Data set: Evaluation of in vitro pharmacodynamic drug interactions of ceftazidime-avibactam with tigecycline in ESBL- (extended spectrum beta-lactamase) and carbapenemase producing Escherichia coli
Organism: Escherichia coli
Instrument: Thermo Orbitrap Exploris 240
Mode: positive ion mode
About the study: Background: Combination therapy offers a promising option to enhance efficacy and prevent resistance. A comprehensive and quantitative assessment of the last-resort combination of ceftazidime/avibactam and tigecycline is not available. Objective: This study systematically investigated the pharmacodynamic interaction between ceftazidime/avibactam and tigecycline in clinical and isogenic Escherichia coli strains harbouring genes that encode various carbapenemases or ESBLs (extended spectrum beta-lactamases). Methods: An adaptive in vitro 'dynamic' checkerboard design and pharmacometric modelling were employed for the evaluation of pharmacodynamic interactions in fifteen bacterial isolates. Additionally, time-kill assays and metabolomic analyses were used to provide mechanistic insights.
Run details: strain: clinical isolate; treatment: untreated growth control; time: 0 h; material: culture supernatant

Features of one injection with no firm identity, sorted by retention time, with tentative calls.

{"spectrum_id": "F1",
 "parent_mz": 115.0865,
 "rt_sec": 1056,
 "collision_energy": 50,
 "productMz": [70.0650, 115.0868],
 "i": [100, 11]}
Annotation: Ion formula C5H11N2O+; adduct and structure open. Likely class: Carboxylic acids and derivatives. A better scan would help confirm this. Confidence 0.98.
Peak assignments: 70.0650 = C4H8N+ (CH3NO lost) | 115.0868 = precursor
Structure candidates, most likely first: Ornithine, NCCCC(N)C(=O)O as [M+H-H2O]+ 0.30 | prolinamide, NC(=O)C1CCCN1 as [M+H]+ 0.08 | 3-aminopiperidin-2-one, NC1CCCNC1=O as [M+H]+ 0.03 | something else 0.59

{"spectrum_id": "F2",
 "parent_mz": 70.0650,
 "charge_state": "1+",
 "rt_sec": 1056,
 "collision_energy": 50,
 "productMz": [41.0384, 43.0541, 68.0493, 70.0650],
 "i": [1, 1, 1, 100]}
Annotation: Ion formula C4H8N+; adduct and structure open. Confidence 0.99.
Peak assignments: 41.0384 = C3H5+ (CH3N lost) | 43.0541 = C3H7+ (HCN lost) | 70.0650 = precursor

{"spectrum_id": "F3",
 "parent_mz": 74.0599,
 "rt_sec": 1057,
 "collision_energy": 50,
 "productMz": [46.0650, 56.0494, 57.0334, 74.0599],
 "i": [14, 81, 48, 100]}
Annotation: C3H8NO+; most likely C3H7NO as [M+H]+. No structure assigned. Confidence 0.89.
Peak assignments: 46.0650 = C2H8N+ (CO lost) | 56.0494 = C3H6N+ (H2O lost) | 57.0334 = C3H5O+ (NH3 lost) | 74.0599 = precursor
Structure candidates for C3H7NO [M+H]+, most likely first: Aminoacetone, CC(=O)CN 0.39 | Propanamide, CCC(N)=O 0.09 | 2-aminoprop-2-en-1-ol, C=C(N)CO 0.03 | something else 0.49

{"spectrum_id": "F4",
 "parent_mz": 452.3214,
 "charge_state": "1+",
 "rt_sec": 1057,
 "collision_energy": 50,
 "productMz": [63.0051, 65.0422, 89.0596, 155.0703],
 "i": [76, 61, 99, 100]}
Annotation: [M+NH4]+ of C22H42O8; probably Bis[2-(2-butoxyethoxy)ethyl] hexandioate, CCCCOCCOCCOC(=O)CCCCC(=O)OCCOCCOCCCC or a near isomer. A better scan would help confirm this. Confidence 0.77.
Peak assignments: 89.0596 = C4H9O2+ | 155.0703 = C8H11O3+
Structure candidates for C22H42O8 [M+NH4]+, most likely first: Bis[2-(2-butoxyethoxy)ethyl] hexandioate, CCCCOCCOCCOC(=O)CCCCC(=O)OCCOCCOCCCC 0.47 | bis[2-(2-butoxyethoxy)ethyl] 3-methylpentanedioate, CCCCOCCOCCOC(=O)CC(C)CC(=O)OCCOCCOCCCC 0.07 | bis[2-(2-butoxyethoxy)ethyl] 2,3-dimethylbutanedioate, CCCCOCCOCCOC(=O)C(C)C(C)C(=O)OCCOCCOCCCC 0.04 | bis[2-(2-butoxyethoxy)ethyl] 2-methylpentanedioate, CCCCOCCOCCOC(=O)CCC(C)C(=O)OCCOCCOCCCC 0.03 | something else 0.39

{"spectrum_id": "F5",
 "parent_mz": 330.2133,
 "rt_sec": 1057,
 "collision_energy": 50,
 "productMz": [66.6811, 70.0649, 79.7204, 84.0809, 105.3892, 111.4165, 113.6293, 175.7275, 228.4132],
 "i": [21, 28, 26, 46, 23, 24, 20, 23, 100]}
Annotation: Tentative composition C14H28N5O4+. Much of the strong signal is not assigned to this ion.

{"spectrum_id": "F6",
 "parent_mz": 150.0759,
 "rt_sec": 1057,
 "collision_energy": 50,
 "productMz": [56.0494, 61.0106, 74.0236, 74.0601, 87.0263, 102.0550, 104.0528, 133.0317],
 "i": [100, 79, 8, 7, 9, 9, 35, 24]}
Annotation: C5H12NO4+; most likely C5H11NO4 as [M+H]+. No structure assigned. Much of the strong signal is not assigned to this ion. The spectrum may be mixed.

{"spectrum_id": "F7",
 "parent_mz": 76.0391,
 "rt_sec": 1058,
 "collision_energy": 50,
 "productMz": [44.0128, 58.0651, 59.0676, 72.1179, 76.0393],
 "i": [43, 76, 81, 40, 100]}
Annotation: Tentative composition C2H6NO2+. Much of the strong signal is not assigned to this ion.

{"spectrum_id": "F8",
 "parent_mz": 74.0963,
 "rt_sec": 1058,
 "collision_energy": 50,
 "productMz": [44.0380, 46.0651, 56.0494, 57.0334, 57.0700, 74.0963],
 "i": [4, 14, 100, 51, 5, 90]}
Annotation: C4H12N+; most likely C4H11N as [M+H]+. No structure assigned. The spectrum may be mixed.

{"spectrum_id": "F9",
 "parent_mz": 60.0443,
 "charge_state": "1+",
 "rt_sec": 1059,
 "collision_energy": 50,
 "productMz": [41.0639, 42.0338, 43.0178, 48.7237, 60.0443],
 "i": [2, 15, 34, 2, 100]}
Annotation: C2H6NO+; most likely C2H5NO as [M+H]+. No structure assigned. Confidence 0.99.
Peak assignments: 42.0338 = C2H4N+ (H2O lost) | 43.0178 = C2H3O+ (NH3 lost) | 60.0443 = precursor
Structure candidates for C2H5NO [M+H]+, most likely first: Acetamide, CC(N)=O 0.39 | something else 0.61

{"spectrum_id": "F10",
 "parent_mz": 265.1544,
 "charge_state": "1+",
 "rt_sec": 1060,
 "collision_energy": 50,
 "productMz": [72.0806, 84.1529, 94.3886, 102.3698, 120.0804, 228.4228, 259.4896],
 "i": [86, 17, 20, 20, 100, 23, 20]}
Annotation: [M+H]+ of C14H20N2O3; probably Phenylalanylvaline, CC(C)C(NC(=O)C(N)Cc1ccccc1)C(=O)O or a near isomer. Likely class: Carboxylic acids and derivatives. A better scan would help confirm this. Confidence 0.74.
Peak assignments: 72.0806 = C4H10N+ (C10H11NO3 lost) | 120.0804 = C8H10N+ (C6H11NO3 lost)
Structure candidates for C14H20N2O3 [M+H]+, most likely first: Phenylalanylvaline, CC(C)C(NC(=O)C(N)Cc1ccccc1)C(=O)O 0.74 | something else 0.26

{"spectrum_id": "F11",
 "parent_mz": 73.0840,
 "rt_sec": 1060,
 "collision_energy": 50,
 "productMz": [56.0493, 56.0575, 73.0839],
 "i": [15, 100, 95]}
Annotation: Ion formula C4H10N+; adduct and structure open. What was isolated is the M+1 isotope of that ion.

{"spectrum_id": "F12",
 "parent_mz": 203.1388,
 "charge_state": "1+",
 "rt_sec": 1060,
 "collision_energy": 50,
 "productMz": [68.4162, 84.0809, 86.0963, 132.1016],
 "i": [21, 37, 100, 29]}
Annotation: C9H19N2O3+; most likely C9H18N2O3 as [M+H]+. No structure assigned. Likely class: Carboxylic acids and derivatives. Confidence 0.98.
Peak assignments: 84.0809 = C5H10N+ (C4H9NO3 lost) | 86.0963 = C5H12N+ (C4H7NO3 lost) | 132.1016 = C6H14NO2+ (C3H5NO lost)
Structure candidates for C9H18N2O3 [M+H]+, most likely first: Ala-Leu, CC(C)CC(NC(=O)C(C)N)C(=O)O 0.39 | Ala-Ile, CCC(C)C(NC(=O)C(C)N)C(=O)O 0.10 | something else 0.51

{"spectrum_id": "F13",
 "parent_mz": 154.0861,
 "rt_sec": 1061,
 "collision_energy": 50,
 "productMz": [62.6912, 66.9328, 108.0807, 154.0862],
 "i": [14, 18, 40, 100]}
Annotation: C8H12NO2+; most likely C8H11NO2 as [M+H]+. No structure assigned. A better scan would help confirm this. Confidence 0.75.
Peak assignments: 108.0807 = C7H10N+ (CH2O2 lost) | 154.0862 = precursor

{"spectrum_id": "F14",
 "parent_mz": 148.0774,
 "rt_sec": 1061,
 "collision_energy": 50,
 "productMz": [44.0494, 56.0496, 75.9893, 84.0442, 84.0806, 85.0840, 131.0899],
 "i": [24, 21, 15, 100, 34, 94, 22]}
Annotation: Fragments with one fitting formula: 84.0806 C5H10N+, 56.0496 C3H6N+, 44.0494 C2H6N+. The spectrum may be mixed.

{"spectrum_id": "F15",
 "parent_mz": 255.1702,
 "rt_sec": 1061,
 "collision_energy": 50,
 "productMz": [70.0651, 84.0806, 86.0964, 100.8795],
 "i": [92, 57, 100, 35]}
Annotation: Tentative composition C13H23N2O3+. Confidence 0.83.
Peak assignments: 70.0651 = C4H8N+ (C9H15NO3 lost) | 84.0806 = C5H10N+ (C8H13NO3 lost) | 86.0964 = C5H12N+ (C8H11NO3 lost)
